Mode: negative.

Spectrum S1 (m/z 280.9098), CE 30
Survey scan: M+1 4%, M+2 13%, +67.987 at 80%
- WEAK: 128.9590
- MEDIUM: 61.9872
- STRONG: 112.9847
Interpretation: Likely inorganic or metal-containing ion. Estimated probability 0.80. Eluted at 32.8 min.

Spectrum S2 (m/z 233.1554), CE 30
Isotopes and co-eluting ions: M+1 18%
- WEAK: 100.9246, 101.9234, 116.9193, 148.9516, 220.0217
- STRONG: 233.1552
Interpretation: Likely inorganic or metal-containing ion. This scan alone may not settle the call. Estimated probability 0.77. Eluted at 32.9 min.

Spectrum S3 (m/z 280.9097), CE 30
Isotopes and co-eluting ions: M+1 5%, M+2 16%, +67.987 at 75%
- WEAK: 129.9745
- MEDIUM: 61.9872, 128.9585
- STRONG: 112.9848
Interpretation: Likely inorganic or metal-containing ion. Estimated probability 0.80. Eluted at 33.1 min.

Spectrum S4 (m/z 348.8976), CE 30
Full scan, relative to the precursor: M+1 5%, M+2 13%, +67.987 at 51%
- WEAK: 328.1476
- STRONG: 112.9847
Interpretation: Likely inorganic or metal-containing ion. Estimated probability 0.65. Eluted at 33.2 min.

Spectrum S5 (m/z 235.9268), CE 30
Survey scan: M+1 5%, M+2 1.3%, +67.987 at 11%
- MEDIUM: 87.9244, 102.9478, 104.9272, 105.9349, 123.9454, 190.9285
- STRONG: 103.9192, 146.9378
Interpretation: Likely inorganic or metal-containing ion. Estimated probability 0.80. Eluted at 33.4 min.

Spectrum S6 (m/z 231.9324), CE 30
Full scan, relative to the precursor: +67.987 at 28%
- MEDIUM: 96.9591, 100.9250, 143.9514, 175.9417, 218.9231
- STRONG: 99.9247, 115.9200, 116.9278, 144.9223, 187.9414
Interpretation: Likely inorganic or metal-containing ion. Estimated probability 0.80. Eluted at 33.4 min.

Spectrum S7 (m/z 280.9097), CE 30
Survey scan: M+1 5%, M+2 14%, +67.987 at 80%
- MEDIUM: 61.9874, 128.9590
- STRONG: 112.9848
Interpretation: Likely inorganic or metal-containing ion. Estimated probability 0.80. Eluted at 33.4 min.

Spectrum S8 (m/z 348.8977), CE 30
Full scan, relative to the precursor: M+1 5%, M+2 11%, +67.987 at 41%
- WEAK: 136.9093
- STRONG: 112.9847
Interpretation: Likely inorganic or metal-containing ion. Estimated probability 0.80. Eluted at 33.5 min.

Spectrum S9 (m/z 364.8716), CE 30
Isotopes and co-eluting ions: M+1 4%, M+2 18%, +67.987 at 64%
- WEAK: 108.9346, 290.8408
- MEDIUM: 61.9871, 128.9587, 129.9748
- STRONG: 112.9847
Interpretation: Likely inorganic or metal-containing ion. Estimated probability 0.80. Eluted at 33.5 min.

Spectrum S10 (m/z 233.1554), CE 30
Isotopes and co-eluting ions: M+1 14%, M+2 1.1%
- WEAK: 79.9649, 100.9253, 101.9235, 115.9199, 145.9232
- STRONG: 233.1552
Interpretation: Likely inorganic or metal-containing ion. This scan alone may not settle the call. Estimated probability 0.77. Eluted at 33.5 min.

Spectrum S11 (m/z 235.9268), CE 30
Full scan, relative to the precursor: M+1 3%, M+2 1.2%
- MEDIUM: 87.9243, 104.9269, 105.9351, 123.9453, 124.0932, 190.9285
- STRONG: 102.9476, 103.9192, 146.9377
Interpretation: Likely inorganic or metal-containing ion. Estimated probability 0.80. Eluted at 33.6 min.

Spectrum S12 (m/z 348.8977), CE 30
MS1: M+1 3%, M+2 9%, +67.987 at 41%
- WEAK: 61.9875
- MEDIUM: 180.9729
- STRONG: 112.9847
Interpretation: Likely inorganic or metal-containing ion. Estimated probability 0.80. Eluted at 33.7 min.

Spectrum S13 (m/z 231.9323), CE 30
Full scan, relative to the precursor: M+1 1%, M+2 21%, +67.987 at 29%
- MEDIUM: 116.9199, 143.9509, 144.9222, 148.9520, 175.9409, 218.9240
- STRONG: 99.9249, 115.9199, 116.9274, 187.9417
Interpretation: Likely inorganic or metal-containing ion. Estimated probability 0.80. Eluted at 33.9 min.

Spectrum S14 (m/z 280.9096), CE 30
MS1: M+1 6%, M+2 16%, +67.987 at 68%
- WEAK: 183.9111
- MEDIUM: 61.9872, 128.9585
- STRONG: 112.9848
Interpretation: Likely inorganic or metal-containing ion. Estimated probability 0.80. Eluted at 34.0 min.

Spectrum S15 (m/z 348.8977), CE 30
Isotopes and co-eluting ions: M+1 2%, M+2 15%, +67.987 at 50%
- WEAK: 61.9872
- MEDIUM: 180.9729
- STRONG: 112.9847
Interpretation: Reads as salt cluster ion (C5H3O8F3NaK2-). Estimated probability 0.91. Eluted at 34.0 min.

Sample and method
Source given for the study: Reticulitermes speratus
Instrument: Q Exactive
Run details: tissue: King food; isolate: KF_MT548; organism: Reticulitermes speratus
